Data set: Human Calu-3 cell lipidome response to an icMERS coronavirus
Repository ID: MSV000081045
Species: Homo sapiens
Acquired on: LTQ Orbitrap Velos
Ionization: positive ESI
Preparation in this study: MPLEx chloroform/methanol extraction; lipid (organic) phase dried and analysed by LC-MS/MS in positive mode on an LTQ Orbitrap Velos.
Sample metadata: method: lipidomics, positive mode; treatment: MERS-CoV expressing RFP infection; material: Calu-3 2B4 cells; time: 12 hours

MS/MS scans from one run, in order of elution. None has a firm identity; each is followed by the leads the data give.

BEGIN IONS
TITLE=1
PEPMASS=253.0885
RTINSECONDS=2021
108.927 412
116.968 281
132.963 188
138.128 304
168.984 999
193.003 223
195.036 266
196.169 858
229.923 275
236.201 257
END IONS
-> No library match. Formula: undetermined.

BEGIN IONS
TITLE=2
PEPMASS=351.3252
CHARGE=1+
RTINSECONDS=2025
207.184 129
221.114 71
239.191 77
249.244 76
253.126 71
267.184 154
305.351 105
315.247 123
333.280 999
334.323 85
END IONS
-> Ion formula C23H43O2+; adduct and structure open. This scan alone may not settle the call. Some main peaks are unassigned, so the spectrum may be mixed.

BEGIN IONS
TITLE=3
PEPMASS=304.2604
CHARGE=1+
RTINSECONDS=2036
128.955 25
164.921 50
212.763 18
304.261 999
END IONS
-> Ion formula C18H35NNaO+; adduct and structure open. This ion alone may not settle the call.

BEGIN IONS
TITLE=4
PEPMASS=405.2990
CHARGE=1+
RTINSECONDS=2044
95.085 82 C7H11+
109.101 114 C8H13+
123.116 150 C9H15+
128.953 217
137.133 77 C10H17+
149.023 999 C8H5O3+
164.920 54
255.200 52
387.332 87
387.354 86
END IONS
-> Ion formula probably C25H41O4+. Likely class: Benzene and substituted derivatives. This scan alone may not settle the call.

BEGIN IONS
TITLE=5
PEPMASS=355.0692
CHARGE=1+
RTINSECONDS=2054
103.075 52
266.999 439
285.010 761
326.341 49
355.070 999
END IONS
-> Reads as siloxane background ion.

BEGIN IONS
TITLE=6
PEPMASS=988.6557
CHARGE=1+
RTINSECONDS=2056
101.059 154 C5H9O2+
111.044 502 C6H7O2+
129.055 543 C6H9O3+
147.065 84 C6H11O4+
183.102 726 C10H15O3+
201.112 711 C10H17O4+
255.159 533 C14H23O4+
313.237 999 C18H33O4+
401.217 116 C20H33O8+
513.338 62 C35H45O3+
END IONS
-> Ion formula probably C52H94NO16+.

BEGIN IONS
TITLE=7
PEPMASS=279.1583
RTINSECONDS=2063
95.085 397 C7H11+
107.085 202 C8H11+
109.101 254 C8H13+
121.102 203 C9H13+
135.116 243
149.024 999 C8H5O3+
149.133 184 C11H17+
201.046 337
261.219 209
262.225 197
END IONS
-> Ion C16H23O4+, likely [M+H]+ of C16H22O4; structure open. Likely class: Benzene and substituted derivatives. This scan alone may not settle the call.
Ranked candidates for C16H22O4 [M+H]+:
- Dibutyl phthalate, CCCCOC(=O)c1ccccc1C(=O)OCCCC, p=12%
- Diisobutyl phthalate, CC(C)COC(=O)c1ccccc1C(=O)OCC(C)C, p=4%
- Octyl hydrogen phthalate, CCCCCCCCOC(=O)c1ccccc1C(=O)O, p=3%
- none of these, p=81%

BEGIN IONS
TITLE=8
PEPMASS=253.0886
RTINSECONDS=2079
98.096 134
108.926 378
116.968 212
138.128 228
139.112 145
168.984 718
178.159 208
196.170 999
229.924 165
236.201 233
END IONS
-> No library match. Formula: undetermined. Small ions: 139.112 C9H15O+.

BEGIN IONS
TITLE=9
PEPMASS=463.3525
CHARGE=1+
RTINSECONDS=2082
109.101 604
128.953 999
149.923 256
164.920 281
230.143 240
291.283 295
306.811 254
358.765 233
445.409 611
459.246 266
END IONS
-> Ion formula probably C27H47N2O4+. This scan alone may not settle the call.

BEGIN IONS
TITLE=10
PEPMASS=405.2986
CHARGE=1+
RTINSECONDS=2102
109.101 47 C8H13+
123.117 65 C9H15+
128.953 88
149.023 999 C8H5O3+
END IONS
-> Ion formula probably C25H41O4+. Likely class: Benzene and substituted derivatives.

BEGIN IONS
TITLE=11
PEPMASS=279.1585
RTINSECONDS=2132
95.085 169 C7H11+
97.101 82 C7H13+
109.101 93 C8H13+
121.102 127 C9H13+
123.117 98 C9H15+
149.023 999 C8H5O3+
149.133 123 C11H17+
219.173 88
261.223 198
262.224 94
END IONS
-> Ion C16H23O4+, likely [M+H]+ of C16H22O4; structure open. Likely class: Benzene and substituted derivatives.
Ranked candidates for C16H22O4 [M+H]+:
- Dibutyl phthalate, CCCCOC(=O)c1ccccc1C(=O)OCCCC, p=30%
- Diisobutyl phthalate, CC(C)COC(=O)c1ccccc1C(=O)OCC(C)C, p=7%
- MEHP, CCCCC(CC)COC(=O)c1ccccc1C(=O)O, p=5%
- none of these, p=58%

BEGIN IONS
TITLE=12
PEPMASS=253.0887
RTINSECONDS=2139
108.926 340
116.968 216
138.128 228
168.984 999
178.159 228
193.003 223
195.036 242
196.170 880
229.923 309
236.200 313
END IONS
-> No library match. Formula: undetermined.

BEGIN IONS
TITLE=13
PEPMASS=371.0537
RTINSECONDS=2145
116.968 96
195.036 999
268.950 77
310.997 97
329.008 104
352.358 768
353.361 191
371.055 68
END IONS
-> Reads as metal adduct ion. This scan alone may not settle the call.

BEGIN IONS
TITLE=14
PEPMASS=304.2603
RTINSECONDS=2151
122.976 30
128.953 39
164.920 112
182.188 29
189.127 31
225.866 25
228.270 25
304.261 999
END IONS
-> Ion formula probably C18H35NNaO+. This ion alone may not settle the call.

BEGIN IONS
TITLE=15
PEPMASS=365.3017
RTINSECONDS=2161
95.085 63 C7H11+
109.101 87 C8H13+
113.060 132 C6H9O2+
123.117 95 C9H15+
137.096 53 C9H13O+
137.133 91 C10H17+
151.148 71 C11H19+
155.107 81 C9H15O2+
347.331 75
365.304 999 C21H42NaO3+ (precursor)
END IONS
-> Ion formula probably C21H42NaO3+. This ion alone may not settle the call.

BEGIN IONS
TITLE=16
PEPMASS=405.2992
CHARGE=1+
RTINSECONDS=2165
95.085 68 C7H11+
123.116 54 C9H15+
128.953 113
149.023 999 C8H5O3+
234.916 42
387.363 55
END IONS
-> Ion formula probably C25H41O4+. Likely class: Benzene and substituted derivatives. This scan alone may not settle the call.

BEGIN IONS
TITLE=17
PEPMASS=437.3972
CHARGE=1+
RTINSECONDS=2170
111.017 43
329.351 51
347.300 361
365.304 999 C23H41O3+ (C5H12 lost)
383.331 286
419.366 157
END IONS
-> Ion formula probably C28H53O3+. This scan alone may not settle the call.

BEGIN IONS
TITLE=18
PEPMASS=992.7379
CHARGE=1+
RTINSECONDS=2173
93.069 308 C7H9+
95.085 608 C7H11+
107.085 246 C8H11+
121.101 556 C9H13+
133.101 228 C10H13+
139.112 287 C9H15O+
147.116 270 C11H15+
165.127 288 C11H17O+
277.216 999 C18H29O2+
295.227 334 C18H31O3+
END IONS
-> Ion formula probably C57H102NO12+.

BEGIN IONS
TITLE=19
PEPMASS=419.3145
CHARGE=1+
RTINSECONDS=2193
97.105 41
103.140 54
109.102 70 C8H13+
128.954 167
149.023 999 C8H5O3+
167.034 89 C8H7O4+
256.164 47
283.890 48
297.840 48
410.804 51
END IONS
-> Ion C26H43O4+, likely [M+H]+ of C26H42O4; structure open. Likely class: Benzene and substituted derivatives. This scan alone may not settle the call.
Ranked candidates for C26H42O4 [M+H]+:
- Diisononyl phthalate, CC(C)CCCCCCOC(=O)c1ccccc1C(=O)OCCCCCCC(C)C, p=8%
- Octyl decyl phthalate, CCCCCCCCCCOC(=O)c1ccccc1C(=O)OCCCCCCCC, p=5%
- Dinonyl phthalate, CCCCCCCCCOC(=O)c1ccccc1C(=O)OCCCCCCCCC, p=4%
- none of these, p=83%

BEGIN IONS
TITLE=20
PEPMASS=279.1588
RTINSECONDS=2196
91.125 86
95.085 120 C7H11+
109.101 163 C8H13+
118.131 81
123.117 110 C9H15+
135.117 132 C10H15+
149.023 999 C8H5O3+
151.111 95 C10H15O+
261.219 173
262.229 117
END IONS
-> Ion C16H23O4+, likely [M+H]+ of C16H22O4; structure open. Likely class: Benzene and substituted derivatives.
Ranked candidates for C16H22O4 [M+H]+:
- Dibutyl phthalate, CCCCOC(=O)c1ccccc1C(=O)OCCCC, p=30%
- Diisobutyl phthalate, CC(C)COC(=O)c1ccccc1C(=O)OCC(C)C, p=7%
- MEHP, CCCCC(CC)COC(=O)c1ccccc1C(=O)O, p=5%
- none of these, p=58%

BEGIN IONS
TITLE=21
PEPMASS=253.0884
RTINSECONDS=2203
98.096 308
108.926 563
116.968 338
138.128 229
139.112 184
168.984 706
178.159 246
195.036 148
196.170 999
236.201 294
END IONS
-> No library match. Formula: undetermined. Small ions: 139.112 C9H15O+.

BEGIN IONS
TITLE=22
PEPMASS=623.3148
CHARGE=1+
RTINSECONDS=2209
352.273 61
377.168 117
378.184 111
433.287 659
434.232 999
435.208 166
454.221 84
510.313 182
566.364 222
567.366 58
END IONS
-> Ion formula probably C33H51O7P2+. The selected precursor is its M+2 isotope peak.

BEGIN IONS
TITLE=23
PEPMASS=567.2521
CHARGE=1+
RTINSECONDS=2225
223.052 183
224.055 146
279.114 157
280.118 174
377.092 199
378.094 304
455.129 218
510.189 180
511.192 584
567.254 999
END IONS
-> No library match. Formula: undetermined. Neutral losses: C4H8 to 511.192.

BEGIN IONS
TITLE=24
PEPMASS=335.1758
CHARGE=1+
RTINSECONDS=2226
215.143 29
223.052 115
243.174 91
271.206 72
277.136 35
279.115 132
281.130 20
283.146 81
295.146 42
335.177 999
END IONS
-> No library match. Tentative formulas, best first: C20H28ClO2+, score 0.37. Neutral losses: C4H8 to 279.115.

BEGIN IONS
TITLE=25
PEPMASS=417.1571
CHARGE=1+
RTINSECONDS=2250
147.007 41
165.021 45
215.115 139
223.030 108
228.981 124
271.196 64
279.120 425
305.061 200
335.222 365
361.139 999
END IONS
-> Ion formula probably C19H31O6P2+. This scan alone may not settle the call. Some main peaks are unassigned, so the spectrum may be mixed.

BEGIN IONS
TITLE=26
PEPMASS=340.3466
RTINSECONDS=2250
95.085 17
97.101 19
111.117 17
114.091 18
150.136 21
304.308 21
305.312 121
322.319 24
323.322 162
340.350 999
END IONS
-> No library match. Formula: undetermined. Neutral losses: NH3 to 323.322, H2O + NH3 to 305.312. Small ions: 111.117 C8H15+, 97.101 C7H13+, 95.085 C7H11+.

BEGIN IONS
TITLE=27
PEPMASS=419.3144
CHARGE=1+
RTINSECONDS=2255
149.023 999 C8H5O3+
END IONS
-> Ion C26H43O4+, likely [M+H]+ of C26H42O4; structure open. Likely class: Benzene and substituted derivatives.
Ranked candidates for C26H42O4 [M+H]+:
- Diisononyl phthalate, CC(C)CCCCCCOC(=O)c1ccccc1C(=O)OCCCCCCC(C)C, p=13%
- Dinonyl phthalate, CCCCCCCCCOC(=O)c1ccccc1C(=O)OCCCCCCCCC, p=8%
- Octyl decyl phthalate, CCCCCCCCCCOC(=O)c1ccccc1C(=O)OCCCCCCCC, p=7%
- bis(2-ethylheptyl) benzene-1,2-dicarboxylate, CCCCCC(CC)COC(=O)c1ccccc1C(=O)OCC(CC)CCCCC, p=4%
- 2-(16-methylheptadecan-7-yloxycarbonyl)benzoic acid, CCCCCCC(CCCCCCCCC(C)C)OC(=O)c1ccccc1C(=O)O, p=4%
- none of these, p=64%

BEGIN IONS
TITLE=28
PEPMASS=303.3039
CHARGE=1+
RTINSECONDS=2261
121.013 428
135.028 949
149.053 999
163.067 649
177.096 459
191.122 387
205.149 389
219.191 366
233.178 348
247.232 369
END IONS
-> Ion formula C22H39+; adduct and structure open. This scan alone may not settle the call. Some main peaks are unassigned, so the spectrum may be mixed.

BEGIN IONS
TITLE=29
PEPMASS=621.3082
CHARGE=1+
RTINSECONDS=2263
215.103 43
241.174 75
271.195 141
279.100 70
335.194 183
433.203 144
453.158 44 C22H31O6P2+
509.242 470
565.288 999 C30H47O6P2+ (C3H4O lost)
END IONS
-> Ion C33H51O7P2+, likely [M+H]+ of C33H50O7P2; structure open. Likely class: Benzene and substituted derivatives. This scan alone may not settle the call.
Ranked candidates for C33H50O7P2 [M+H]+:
- CC(C)(C)c1ccc(OP2OCC3(CO2)COP(=O)(Oc2ccc(C(C)(C)C)cc2C(C)(C)C)OC3)c(C(C)(C)C)c1, p=29%
- CC(C)(C)c1ccc(OP2(=O)OCC3(CO2)COP(=O)(c2ccc(C(C)(C)C)cc2C(C)(C)C)OC3)c(C(C)(C)C)c1 (in silico), p=3%
- none of these, p=68%

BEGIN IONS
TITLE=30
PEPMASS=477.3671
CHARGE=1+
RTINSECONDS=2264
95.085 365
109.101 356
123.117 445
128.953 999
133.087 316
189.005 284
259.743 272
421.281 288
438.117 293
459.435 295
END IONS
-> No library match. Formula: undetermined. Small ions: 133.087 C6H13O3+, 123.117 C9H15+, 109.101 C8H13+, 95.085 C7H11+. Often a marker: 133.087 (polyethylene glycol unit); isomers are possible.
